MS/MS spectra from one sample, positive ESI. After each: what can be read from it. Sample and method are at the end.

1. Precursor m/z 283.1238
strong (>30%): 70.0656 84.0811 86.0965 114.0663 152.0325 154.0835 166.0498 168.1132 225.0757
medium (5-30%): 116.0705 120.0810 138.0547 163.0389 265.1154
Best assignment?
Low-mass fragments fit 120.0810 C8H10N+, 116.0705 C5H10NO2+, 86.0965 C5H12N+, 84.0811 C5H10N+, 70.0656 C4H8N+. Possible markers: 120.0810 (phenylalanine immonium), 86.0965 (leucine or isoleucine immonium), 84.0811 (lysine or pipecolate immonium). Elutes at 73 s.

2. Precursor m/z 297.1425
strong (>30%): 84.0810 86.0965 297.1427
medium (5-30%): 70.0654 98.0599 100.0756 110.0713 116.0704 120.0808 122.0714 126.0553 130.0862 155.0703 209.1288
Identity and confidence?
Tentative composition C14H21N2O5+. A better scan would help confirm this. Elutes at 76 s.
Peak formulas, by exact mass: 297.1427: precursor | 209.1288: C11H17N2O2+ | 155.0703: C8H11O3+ | 130.0862: C6H12NO2+ | 126.0553: C6H8NO2+ | 120.0808: C8H10N+ | 116.0704: C5H10NO2+ | 100.0756: C5H10NO+ | 98.0599: C5H8NO+ | 86.0965: C5H12N+ | 84.0810: C5H10N+ | 70.0654: C4H8N+

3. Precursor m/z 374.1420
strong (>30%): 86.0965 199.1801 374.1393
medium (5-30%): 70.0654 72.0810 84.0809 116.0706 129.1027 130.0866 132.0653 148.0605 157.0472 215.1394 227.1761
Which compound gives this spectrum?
Low-mass fragments fit 132.0653 C5H10NO3+, 130.0866 C6H12NO2+, 129.1027 C6H13N2O+, 116.0706 C5H10NO2+, 86.0965 C5H12N+, 84.0809 C5H10N+, 72.0810 C4H10N+, 70.0654 C4H8N+. Possible markers: 86.0965 (leucine or isoleucine immonium), 84.0809 (lysine or pipecolate immonium), 70.0654 (proline immonium). Elutes at 77 s.

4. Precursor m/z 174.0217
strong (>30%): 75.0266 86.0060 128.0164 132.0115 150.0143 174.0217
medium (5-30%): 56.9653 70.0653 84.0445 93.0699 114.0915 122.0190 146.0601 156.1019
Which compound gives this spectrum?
Ion formula C6H8NO3S+; adduct and structure open. A better scan would help confirm this. Elutes at 77 s.
Peak formulas, by exact mass: 174.0217: precursor | 132.0115: C4H6NO2S+ | 128.0164: C5H6NOS+ | 86.0060: C3H4NS+ | 84.0445: C4H6NO+ | 75.0266: C3H7S+ | 70.0653: C4H8N+
Candidates for C6H7NO3S [M+H]+, with the chance of each: 7-oxo-4-thia-1-azabicyclo[3.2.0]heptane-2-carboxylic acid, O=C(O)C1CSC2CC(=O)N21 0.14 | CC(=O)C1=NC(C(=O)O)CS1 (in silico) 0.13 | 7-oxo-4-thia-1-azabicyclo[3.2.0]heptane-3-carboxylic acid, O=C(O)C1CN2C(=O)CC2S1 0.03 | none of these 0.70

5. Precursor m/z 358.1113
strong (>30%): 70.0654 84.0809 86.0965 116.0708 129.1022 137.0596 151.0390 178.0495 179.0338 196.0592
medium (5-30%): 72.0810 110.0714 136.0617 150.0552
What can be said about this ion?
Tentative composition C15H20NO9+. The call may need more than this one scan. Elutes at 77 s.
Peak formulas, by exact mass: 179.0338: C9H7O4+ | 178.0495: C9H8NO3+ | 151.0390: C8H7O3+ | 150.0552: C8H8NO2+ | 137.0596: C8H9O2+ | 116.0708: C5H10NO2+ | 86.0965: C5H12N+ | 84.0809: C5H10N+ | 72.0810: C4H10N+ | 70.0654: C4H8N+

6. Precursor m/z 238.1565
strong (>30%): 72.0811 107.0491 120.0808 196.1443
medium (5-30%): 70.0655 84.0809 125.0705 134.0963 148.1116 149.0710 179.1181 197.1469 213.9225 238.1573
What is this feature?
C12H20N3O2+; most likely C12H19N3O2 as [M+H]+. No structure assigned. Elutes at 78 s.
Peak formulas, by exact mass: 238.1573: precursor | 196.1443: C10H18N3O+ | 179.1181: C10H15N2O+ | 149.0710: C8H9N2O+ | 148.1116: C10H14N+ | 134.0963: C9H12N+ | 125.0705: C6H9N2O+ | 120.0808: C8H10N+ | 107.0491: C7H7O+ | 84.0809: C5H10N+ | 72.0811: C4H10N+ | 70.0655: C4H8N+

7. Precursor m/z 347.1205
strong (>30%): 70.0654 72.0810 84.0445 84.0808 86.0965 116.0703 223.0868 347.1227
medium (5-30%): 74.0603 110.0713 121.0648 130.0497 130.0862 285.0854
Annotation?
Low-mass fragments fit 130.0497 C5H8NO3+, 116.0703 C5H10NO2+, 86.0965 C5H12N+, 84.0808 C5H10N+, 84.0445 C4H6NO+, 74.0603 C3H8NO+, 72.0810 C4H10N+, 70.0654 C4H8N+. Possible markers: 86.0965 (leucine or isoleucine immonium), 84.0808 (lysine or pipecolate immonium), 84.0445 (glutamate or glutamine fragment). Elutes at 82 s.

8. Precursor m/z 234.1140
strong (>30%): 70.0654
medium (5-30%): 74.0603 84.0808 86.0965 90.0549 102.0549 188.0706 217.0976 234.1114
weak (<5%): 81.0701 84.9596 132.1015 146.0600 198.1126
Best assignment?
Low-mass fragments fit 102.0549 C4H8NO2+, 90.0549 C3H8NO2+, 86.0965 C5H12N+, 84.0808 C5H10N+, 74.0603 C3H8NO+, 70.0654 C4H8N+. Possible markers: 70.0654 (proline immonium). Elutes at 85 s.

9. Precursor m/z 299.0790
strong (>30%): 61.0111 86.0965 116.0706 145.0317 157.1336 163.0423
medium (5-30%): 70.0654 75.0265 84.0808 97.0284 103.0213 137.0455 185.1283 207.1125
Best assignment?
Tentatively 5'-Methylthioinosine, CSCC1OC(n2cnc3c(=O)[nH]cnc32)C(O)C1O (C11H14N4O4S, [M+H]+). Likely class: 5'-deoxyribonucleosides. Elutes at 87 s.
Peak formulas, by exact mass: 207.1125: C11H15N2O2+ | 163.0423: C6H11O3S+ | 145.0317: C6H9O2S+ | 137.0455: C5H5N4O+ | 116.0706: C5H10NO2+ | 103.0213: C4H7OS+ | 97.0284: C5H5O2+ | 86.0965: C5H12N+ | 84.0808: C5H10N+ | 75.0265: C3H7S+ | 70.0654: C4H8N+ | 61.0111: C2H5S+
Candidates for C11H14N4O4S [M+H]+, with the chance of each: 5'-Methylthioinosine, CSCC1OC(n2cnc3c(=O)[nH]cnc32)C(O)C1O 0.68 | CSC1OC(Cn2cnc3c(=O)[nH]cnc32)C(O)C1O 0.06 | none of these 0.26

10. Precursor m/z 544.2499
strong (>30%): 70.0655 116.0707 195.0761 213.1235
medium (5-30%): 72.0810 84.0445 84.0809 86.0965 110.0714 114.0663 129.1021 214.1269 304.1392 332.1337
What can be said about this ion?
Tentative composition C25H34N7O7+. Elutes at 88 s.
Peak formulas, by exact mass: 332.1337: C15H18N5O4+ | 213.1235: C10H17N2O3+ | 195.0761: C9H11N2O3+ | 129.1021: C6H13N2O+ | 116.0707: C5H10NO2+ | 114.0663: C4H8N3O+ | 110.0714: C5H8N3+ | 86.0965: C5H12N+ | 84.0809: C5H10N+ | 84.0445: C4H6NO+ | 72.0810: C4H10N+ | 70.0655: C4H8N+

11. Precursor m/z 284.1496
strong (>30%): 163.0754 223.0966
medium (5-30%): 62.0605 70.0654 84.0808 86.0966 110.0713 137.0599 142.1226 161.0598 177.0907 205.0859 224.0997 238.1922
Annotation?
C14H22NO5+; most likely C14H22NO5 as [M]+. No structure assigned. A better scan would help confirm this. Elutes at 89 s.
Peak formulas, by exact mass: 223.0966: C12H15O4+ | 205.0859: C12H13O3+ | 177.0907: C11H13O2+ | 163.0754: C10H11O2+ | 142.1226: C8H16NO+ | 137.0599: C8H9O2+ | 86.0966: C5H12N+ | 84.0808: C5H10N+ | 70.0654: C4H8N+ | 62.0605: C2H8NO+
Candidates for C14H22NO5 [M]+, with the chance of each: COc1cc(C(=O)OCC[N+](C)(C)C)cc(OC)c1O (in silico) 0.17 | none of these 0.83

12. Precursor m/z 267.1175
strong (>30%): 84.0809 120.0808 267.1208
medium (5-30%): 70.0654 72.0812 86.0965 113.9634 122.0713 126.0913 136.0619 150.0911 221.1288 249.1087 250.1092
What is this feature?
Low-mass fragments fit 126.0913 C7H12NO+, 120.0808 C8H10N+, 86.0965 C5H12N+, 84.0809 C5H10N+, 72.0812 C4H10N+, 70.0654 C4H8N+. Possible markers: 120.0808 (phenylalanine immonium), 86.0965 (leucine or isoleucine immonium), 84.0809 (lysine or pipecolate immonium). Formula candidates: C13H19N2O2S+ (score 0.31, explains 71%); C9H19N2O7+ (score 0.13, explains 62%). Elutes at 89 s.

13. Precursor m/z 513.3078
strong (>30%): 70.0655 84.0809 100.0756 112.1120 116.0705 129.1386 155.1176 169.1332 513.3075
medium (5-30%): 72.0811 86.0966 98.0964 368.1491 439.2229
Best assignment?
Low-mass fragments fit 129.1386 C7H17N2+, 116.0705 C5H10NO2+, 112.1120 C7H14N+, 98.0964 C6H12N+, 86.0966 C5H12N+, 84.0809 C5H10N+, 72.0811 C4H10N+, 70.0655 C4H8N+. Possible markers: 86.0966 (leucine or isoleucine immonium), 84.0809 (lysine or pipecolate immonium), 70.0655 (proline immonium). Elutes at 90 s.

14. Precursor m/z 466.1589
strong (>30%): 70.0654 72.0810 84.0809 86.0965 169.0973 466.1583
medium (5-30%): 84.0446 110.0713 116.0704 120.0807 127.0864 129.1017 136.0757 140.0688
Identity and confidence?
Tentative composition C19H29KN3O8+. This ion alone may not settle the call. Elutes at 91 s.
Peak formulas, by exact mass: 466.1583: precursor | 169.0973: C8H13N2O2+ | 136.0757: C8H10NO+ | 129.1017: C6H13N2O+ | 127.0864: C6H11N2O+ | 120.0807: C8H10N+ | 116.0704: C5H10NO2+ | 110.0713: C5H8N3+ | 86.0965: C5H12N+ | 84.0809: C5H10N+ | 84.0446: C4H6NO+ | 72.0810: C4H10N+ | 70.0654: C4H8N+

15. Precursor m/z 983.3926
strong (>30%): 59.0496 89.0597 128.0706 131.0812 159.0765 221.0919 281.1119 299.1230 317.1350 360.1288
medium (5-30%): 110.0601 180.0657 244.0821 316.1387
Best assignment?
Low-mass fragments fit 159.0765 C6H11N2O3+, 131.0812 C5H11N2O2+, 128.0706 C6H10NO2+, 110.0601 C6H8NO+, 89.0597 C4H9O2+, 59.0496 C3H7O+. Possible markers: 89.0597 (polyethylene glycol unit). Elutes at 92 s.

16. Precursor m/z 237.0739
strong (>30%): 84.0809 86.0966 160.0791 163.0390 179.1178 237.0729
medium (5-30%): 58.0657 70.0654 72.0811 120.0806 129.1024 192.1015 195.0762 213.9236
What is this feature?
Low-mass fragments fit 129.1024 C6H13N2O+, 86.0966 C5H12N+, 84.0809 C5H10N+, 72.0811 C4H10N+, 70.0654 C4H8N+, 58.0657 C3H8N+. Possible markers: 86.0966 (leucine or isoleucine immonium), 84.0809 (lysine or pipecolate immonium), 70.0654 (proline immonium). Elutes at 92 s.

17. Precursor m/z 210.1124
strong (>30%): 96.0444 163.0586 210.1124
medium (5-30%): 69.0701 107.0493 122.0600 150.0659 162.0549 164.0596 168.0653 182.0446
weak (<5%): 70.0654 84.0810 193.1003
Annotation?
Ion formula C11H16NO3+; adduct and structure open. A better scan would help confirm this. Elutes at 93 s.

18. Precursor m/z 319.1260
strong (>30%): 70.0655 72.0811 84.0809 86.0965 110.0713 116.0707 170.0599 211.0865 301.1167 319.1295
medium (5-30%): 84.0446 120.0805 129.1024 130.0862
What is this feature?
Tentative composition C16H19N2O5+. Elutes at 93 s.
Peak formulas, by exact mass: 319.1295: precursor | 301.1167: C16H17N2O4+ | 211.0865: C13H11N2O+ | 170.0599: C11H8NO+ | 130.0862: C6H12NO2+ | 129.1024: C6H13N2O+ | 120.0805: C8H10N+ | 116.0707: C5H10NO2+ | 86.0965: C5H12N+ | 84.0809: C5H10N+ | 84.0446: C4H6NO+ | 72.0811: C4H10N+ | 70.0655: C4H8N+

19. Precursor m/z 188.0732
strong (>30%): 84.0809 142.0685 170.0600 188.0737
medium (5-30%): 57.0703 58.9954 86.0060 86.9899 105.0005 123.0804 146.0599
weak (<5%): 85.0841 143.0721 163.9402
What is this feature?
C8H14NO2S+; most likely C8H13NO2S as [M+H]+. No structure assigned. Likely class: Carboxylic acids and derivatives. Elutes at 94 s.
Peak formulas, by exact mass: 188.0737: precursor | 142.0685: C7H12NS+ | 123.0804: C8H11O+ | 105.0005: C3H5O2S+ | 86.9899: C3H3OS+ | 86.0060: C3H4NS+ | 84.0809: C5H10N+ | 58.9954: C2H3S+ | 57.0703: C4H9+

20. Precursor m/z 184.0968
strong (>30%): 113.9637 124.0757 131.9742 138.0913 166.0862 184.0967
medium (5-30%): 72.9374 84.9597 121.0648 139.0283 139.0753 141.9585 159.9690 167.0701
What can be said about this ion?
C9H14NO3+; most likely C9H13NO3 as [M+H]+. No structure assigned. Elutes at 95 s.

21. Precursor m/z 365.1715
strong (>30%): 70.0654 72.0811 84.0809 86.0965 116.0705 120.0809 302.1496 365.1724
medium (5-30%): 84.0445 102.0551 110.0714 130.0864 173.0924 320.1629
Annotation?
Tentative composition C18H25N2O6+. Elutes at 97 s.
Peak formulas, by exact mass: 365.1724: precursor | 173.0924: C7H13N2O3+ | 130.0864: C6H12NO2+ | 120.0809: C8H10N+ | 116.0705: C5H10NO2+ | 102.0551: C4H8NO2+ | 86.0965: C5H12N+ | 84.0809: C5H10N+ | 84.0445: C4H6NO+ | 72.0811: C4H10N+ | 70.0654: C4H8N+

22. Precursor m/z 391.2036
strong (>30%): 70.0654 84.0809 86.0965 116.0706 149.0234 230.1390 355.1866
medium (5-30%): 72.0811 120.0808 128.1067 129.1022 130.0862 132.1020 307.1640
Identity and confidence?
Low-mass fragments fit 132.1020 C6H14NO2+, 120.0808 C8H10N+, 116.0706 C5H10NO2+, 86.0965 C5H12N+, 84.0809 C5H10N+, 72.0811 C4H10N+, 70.0654 C4H8N+. Possible markers: 120.0808 (phenylalanine immonium), 86.0965 (leucine or isoleucine immonium), 84.0809 (lysine or pipecolate immonium). Elutes at 97 s.

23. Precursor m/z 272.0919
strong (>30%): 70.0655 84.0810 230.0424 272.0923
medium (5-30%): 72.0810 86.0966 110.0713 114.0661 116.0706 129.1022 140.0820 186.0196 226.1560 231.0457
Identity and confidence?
C10H19NNaO4S+; most likely C10H19NO4S as [M+Na]+. No structure assigned. A better scan would help confirm this. Elutes at 98 s.
Peak formulas, by exact mass: 272.0923: precursor | 186.0196: C5H9NNaO3S+ | 116.0706: C5H10NO2+ | 86.0966: C5H12N+ | 84.0810: C5H10N+ | 72.0810: C4H10N+ | 70.0655: C4H8N+
Candidates for C10H19NO4S [M+Na]+, with the chance of each: N-acetylfelinine*, CC(=O)NC(CSC(C)(C)CCO)C(=O)O 0.26 | none of these 0.74

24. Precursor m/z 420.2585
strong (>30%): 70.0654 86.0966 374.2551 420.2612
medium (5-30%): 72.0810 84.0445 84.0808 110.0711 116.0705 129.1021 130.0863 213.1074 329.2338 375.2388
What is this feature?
Precursor loses CH3NO to 375.2388. Low-mass fragments fit 130.0863 C6H12NO2+, 116.0705 C5H10NO2+, 110.0711 C5H8N3+, 86.0966 C5H12N+, 84.0808 C5H10N+, 84.0445 C4H6NO+, 72.0810 C4H10N+, 70.0654 C4H8N+. Possible markers: 110.0711 (histidine immonium), 86.0966 (leucine or isoleucine immonium), 84.0808 (lysine or pipecolate immonium). Elutes at 99 s.

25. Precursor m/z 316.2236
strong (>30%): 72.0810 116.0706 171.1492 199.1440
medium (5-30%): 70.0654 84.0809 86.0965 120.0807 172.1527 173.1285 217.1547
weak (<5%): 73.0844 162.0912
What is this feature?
[M+H]+ of C15H29N3O4; probably CC(C)C(N)C(=O)NC(C(=O)NC(C(=O)O)C(C)C)C(C)C or a near isomer. Likely class: Polypeptides. Elutes at 100 s.
Peak formulas, by exact mass: 217.1547: C10H21N2O3+ | 199.1440: C10H19N2O2+ | 173.1285: C8H17N2O2+ | 171.1492: C9H19N2O+ | 162.0912: C10H12NO+ | 120.0807: C8H10N+ | 116.0706: C5H10NO2+ | 86.0965: C5H12N+ | 84.0809: C5H10N+ | 72.0810: C4H10N+ | 70.0654: C4H8N+
Candidates for C15H29N3O4 [M+H]+, with the chance of each: CC(C)C(N)C(=O)NC(C(=O)NC(C(=O)O)C(C)C)C(C)C 0.70 | none of these 0.30

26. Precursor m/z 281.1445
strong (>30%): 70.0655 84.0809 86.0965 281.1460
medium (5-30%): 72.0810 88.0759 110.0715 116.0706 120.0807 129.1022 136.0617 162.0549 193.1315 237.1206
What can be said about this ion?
Low-mass fragments fit 120.0807 C8H10N+, 116.0706 C5H10NO2+, 88.0759 C4H10NO+, 86.0965 C5H12N+, 84.0809 C5H10N+, 72.0810 C4H10N+, 70.0655 C4H8N+. Possible markers: 120.0807 (phenylalanine immonium), 86.0965 (leucine or isoleucine immonium), 84.0809 (lysine or pipecolate immonium). Elutes at 101 s.

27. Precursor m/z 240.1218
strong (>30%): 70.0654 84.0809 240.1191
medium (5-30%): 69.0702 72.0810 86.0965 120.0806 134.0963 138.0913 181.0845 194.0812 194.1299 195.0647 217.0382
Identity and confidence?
Precursor loses C2H6O to 194.0812. Formula candidates: C12H18NO4+ (score 0.81, explains 82%). If C12H18NO4+: peaks explained: 195.0647 C10H11O4+, 194.0812 C10H12NO3+, 138.0913 C8H12NO+, 134.0963 C9H12N+, 120.0806 C8H10N+, 86.0965 C5H12N+, 84.0809 C5H10N+, 72.0810 C4H10N+, 70.0654 C4H8N+, 69.0702 C5H9+. Elutes at 102 s.

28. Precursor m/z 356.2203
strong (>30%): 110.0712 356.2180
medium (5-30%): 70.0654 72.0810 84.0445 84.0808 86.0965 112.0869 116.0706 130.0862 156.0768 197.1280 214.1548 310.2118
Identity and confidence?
Low-mass fragments fit 116.0706 C5H10NO2+, 112.0869 C5H10N3+, 110.0712 C5H8N3+, 86.0965 C5H12N+, 84.0808 C5H10N+, 84.0445 C4H6NO+, 72.0810 C4H10N+, 70.0654 C4H8N+. Possible markers: 110.0712 (histidine immonium), 86.0965 (leucine or isoleucine immonium), 84.0808 (lysine or pipecolate immonium). Elutes at 103 s.

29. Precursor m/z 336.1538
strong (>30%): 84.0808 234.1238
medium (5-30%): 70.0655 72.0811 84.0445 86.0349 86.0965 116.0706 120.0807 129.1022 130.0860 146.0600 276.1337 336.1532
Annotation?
C16H22N3O5+; most likely C16H21N3O5 as [M+H]+. No structure assigned. Elutes at 105 s.
Peak formulas, by exact mass: 336.1532: precursor | 276.1337: C14H18N3O3+ | 234.1238: C12H16N3O2+ | 146.0600: C9H8NO+ | 130.0860: C6H12NO2+ | 129.1022: C6H13N2O+ | 120.0807: C8H10N+ | 116.0706: C5H10NO2+ | 86.0965: C5H12N+ | 84.0808: C5H10N+ | 84.0445: C4H6NO+ | 72.0811: C4H10N+ | 70.0655: C4H8N+

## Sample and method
Species: Mus musculus
Instrument: Q Exactive
Study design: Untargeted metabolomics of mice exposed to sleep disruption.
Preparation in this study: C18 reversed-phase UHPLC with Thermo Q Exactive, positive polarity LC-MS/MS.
Strain: C57BL/6N
Treatment: sleep disruption (group not specified)
Method: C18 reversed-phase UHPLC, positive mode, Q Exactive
Study: ONR MouseStudy
